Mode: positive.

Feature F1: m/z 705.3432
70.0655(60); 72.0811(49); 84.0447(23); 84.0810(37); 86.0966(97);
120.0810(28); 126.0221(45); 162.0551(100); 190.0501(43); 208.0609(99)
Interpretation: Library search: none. Formula: undetermined. Fragments with one fitting formula: 120.0810 C8H10N+, 86.0966 C5H12N+, 84.0810 C5H10N+, 84.0447 C4H6NO+, 72.0811 C4H10N+, 70.0655 C4H8N+. Commonly read as 120.0810 (phenylalanine immonium), 86.0966 (leucine or isoleucine immonium), 84.0810 (lysine or pipecolate immonium), though other structures fit. RT = 257 s

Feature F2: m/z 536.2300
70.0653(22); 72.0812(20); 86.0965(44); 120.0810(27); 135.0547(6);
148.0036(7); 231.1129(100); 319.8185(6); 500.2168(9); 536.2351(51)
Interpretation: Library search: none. Formula: undetermined. Fragments with one fitting formula: 120.0810 C8H10N+, 86.0965 C5H12N+, 72.0812 C4H10N+, 70.0653 C4H8N+. Commonly read as 120.0810 (phenylalanine immonium), 86.0965 (leucine or isoleucine immonium), 70.0653 (proline immonium), though other structures fit. RT = 259 s

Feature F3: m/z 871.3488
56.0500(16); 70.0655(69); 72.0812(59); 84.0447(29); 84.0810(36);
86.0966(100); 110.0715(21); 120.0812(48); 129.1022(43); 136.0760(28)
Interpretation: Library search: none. Formula: undetermined. Fragments with one fitting formula: 136.0760 C8H10NO+, 120.0812 C8H10N+, 110.0715 C5H8N3+, 86.0966 C5H12N+, 84.0810 C5H10N+, 84.0447 C4H6NO+, 72.0812 C4H10N+, 70.0655 C4H8N+, 56.0500 C3H6N+. Commonly read as 136.0760 (tyrosine immonium), 120.0812 (phenylalanine immonium), 110.0715 (histidine immonium), though other structures fit. RT = 257 s

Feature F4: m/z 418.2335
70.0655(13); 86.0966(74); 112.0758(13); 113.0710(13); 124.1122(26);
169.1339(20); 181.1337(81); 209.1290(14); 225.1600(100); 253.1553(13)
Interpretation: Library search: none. Ranked ion formulas (unconfirmed): C22H32N3O5+ 0.69. Top candidate: [M+H]+ of C22H31N3O5. Assuming C22H32N3O5+: fragments: 253.1553 C13H21N2O3+, 225.1600 C12H21N2O2+, 209.1290 C11H17N2O2+, 181.1337 C10H17N2O+, 169.1339 C9H17N2O+, 124.1122 C8H14N+, 113.0710 C5H9N2O+, 112.0758 C6H10NO+, 86.0966 C5H12N+, 70.0655 C4H8N+. RT = 258 s

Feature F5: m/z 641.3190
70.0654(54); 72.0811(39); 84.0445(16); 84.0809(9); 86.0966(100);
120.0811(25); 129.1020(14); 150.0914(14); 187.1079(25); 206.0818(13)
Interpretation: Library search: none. Formula: undetermined. Fragments with one fitting formula: 150.0914 C9H12NO+, 120.0811 C8H10N+, 86.0966 C5H12N+, 84.0809 C5H10N+, 84.0445 C4H6NO+, 72.0811 C4H10N+, 70.0654 C4H8N+. Commonly read as 120.0811 (phenylalanine immonium), 86.0966 (leucine or isoleucine immonium), 84.0445 (glutamate or glutamine fragment), though other structures fit. RT = 257 s

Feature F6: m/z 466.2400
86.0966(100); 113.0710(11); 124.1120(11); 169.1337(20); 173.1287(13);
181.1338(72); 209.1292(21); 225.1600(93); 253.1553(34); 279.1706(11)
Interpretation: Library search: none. Formula: undetermined. Fragments with one fitting formula: 173.1287 C8H17N2O2+, 169.1337 C9H17N2O+, 124.1120 C8H14N+, 113.0710 C5H9N2O+, 86.0966 C5H12N+. Commonly read as 86.0966 (leucine or isoleucine immonium), though other structures fit. RT = 258 s

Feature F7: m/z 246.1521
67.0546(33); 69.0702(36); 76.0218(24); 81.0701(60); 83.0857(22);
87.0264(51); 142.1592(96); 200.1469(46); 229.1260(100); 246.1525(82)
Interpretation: [M+H]+ of C12H23NO2S, probably 2-octyl-1,3-thiazolidine-4-carboxylic acid, CCCCCCCCC1NC(C(=O)O)CS1. Class: Carboxylic acids and derivatives. RT = 259 s.
Structure candidates for C12H23NO2S [M+H]+, most likely first: 2-octyl-1,3-thiazolidine-4-carboxylic acid, CCCCCCCCC1NC(C(=O)O)CS1: 0.70; something else: 0.30
Peak formulas, by exact mass: 246.1525 C12H24NO2S+ (precursor); 229.1260 C12H21O2S+ (NH3 lost); 200.1469 C11H22NS+ (CH2O2 lost); 142.1592 C9H20N+; 87.0264 C4H7S+; 83.0857 C6H11+; 81.0701 C6H9+; 76.0218 C2H6NS+; 69.0702 C5H9+; 67.0546 C5H7+

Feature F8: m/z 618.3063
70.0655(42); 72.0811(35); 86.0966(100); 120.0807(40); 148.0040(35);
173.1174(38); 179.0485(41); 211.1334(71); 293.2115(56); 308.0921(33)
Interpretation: Likely formula C28H47N3O10S ([M+H]+, ion C28H48N3O10S+). RT = 258 s.
Structure candidates for C28H47N3O10S [M+H]+, most likely first: CCCCCC(O)C(C=CC(=O)CCCCCCCC(=O)O)SCC(NC(=O)CCC(N)C(=O)O)C(=O)NCC(=O)O (in silico): 0.14; something else: 0.86
Peak formulas, by exact mass: 293.2115 C18H29O3+; 211.1334 C12H19O3+; 173.1174 C9H17O3+; 120.0807 C8H10N+; 86.0966 C5H12N+; 72.0811 C4H10N+; 70.0655 C4H8N+

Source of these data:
Sample origin: Mus musculus
Acquired on: Q Exactive
Method: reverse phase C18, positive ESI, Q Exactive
Extract: methanol-water (1:1)
Dataset: ABX 3D Mouse Plates 1-16
Keywords: 3DMouse
Accession: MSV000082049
